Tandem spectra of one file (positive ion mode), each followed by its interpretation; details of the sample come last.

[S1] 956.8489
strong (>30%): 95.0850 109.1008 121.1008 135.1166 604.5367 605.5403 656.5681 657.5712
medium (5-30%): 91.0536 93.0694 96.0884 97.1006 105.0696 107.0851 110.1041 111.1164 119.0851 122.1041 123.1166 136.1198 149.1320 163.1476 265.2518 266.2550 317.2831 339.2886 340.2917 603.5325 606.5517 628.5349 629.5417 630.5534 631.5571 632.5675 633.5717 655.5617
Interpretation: Best ion formula, uncertain: C61H112NO6+. The selected precursor is its M+2 isotope peak. Retention 72.4 min.

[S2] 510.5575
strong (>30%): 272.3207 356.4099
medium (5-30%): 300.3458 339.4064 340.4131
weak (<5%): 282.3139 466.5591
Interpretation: Ion formula C34H72NO+; adduct and structure open. This scan alone may not settle the call. Much of the strong signal is not assigned to this ion. Retention 72.2 min.

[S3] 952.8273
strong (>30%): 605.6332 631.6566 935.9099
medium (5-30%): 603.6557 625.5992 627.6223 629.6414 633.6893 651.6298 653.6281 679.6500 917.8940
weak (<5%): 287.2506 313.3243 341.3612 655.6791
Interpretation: Best ion formula, uncertain: C61H110NO6+. Retention 72.2 min.

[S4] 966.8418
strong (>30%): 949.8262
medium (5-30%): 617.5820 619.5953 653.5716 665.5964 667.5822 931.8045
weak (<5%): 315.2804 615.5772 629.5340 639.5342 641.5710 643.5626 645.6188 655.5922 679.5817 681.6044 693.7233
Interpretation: Best ion formula, uncertain: C62H112NO6+. Retention 72.3 min.

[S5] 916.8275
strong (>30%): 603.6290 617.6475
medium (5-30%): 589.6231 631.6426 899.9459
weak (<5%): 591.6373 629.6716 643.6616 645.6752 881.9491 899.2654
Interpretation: Best ion formula, uncertain: C58H110NO6+. This scan alone may not settle the call. Retention 72.4 min.

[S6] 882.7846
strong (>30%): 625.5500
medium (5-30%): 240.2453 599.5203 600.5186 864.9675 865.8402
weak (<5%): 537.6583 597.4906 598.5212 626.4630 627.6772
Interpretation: Best ion formula, uncertain: C57H104NO5+. This scan alone may not settle the call. Retention 72.3 min.

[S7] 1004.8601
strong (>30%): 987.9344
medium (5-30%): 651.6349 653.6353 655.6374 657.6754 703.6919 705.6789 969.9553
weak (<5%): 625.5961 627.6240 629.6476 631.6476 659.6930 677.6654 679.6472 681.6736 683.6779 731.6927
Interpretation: Best ion formula, uncertain: C65H114NO6+. Much of the strong signal is not assigned to this ion. Retention 72.2 min.

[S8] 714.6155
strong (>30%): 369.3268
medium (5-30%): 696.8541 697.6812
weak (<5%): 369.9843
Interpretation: Best ion formula, uncertain: C49H80NO2+. This scan alone may not settle the call. Much of the strong signal is not assigned to this ion. Retention 72.5 min.

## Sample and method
Organism or sample type: Homo sapiens
Acquired on: LTQ Orbitrap Velos
Treatment: icMERS-CoV infection
Method: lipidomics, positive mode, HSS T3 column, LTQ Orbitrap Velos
Time: 24 h
Material: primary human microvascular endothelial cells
Extract: MPLEx chloroform phase (lipids)
Dataset: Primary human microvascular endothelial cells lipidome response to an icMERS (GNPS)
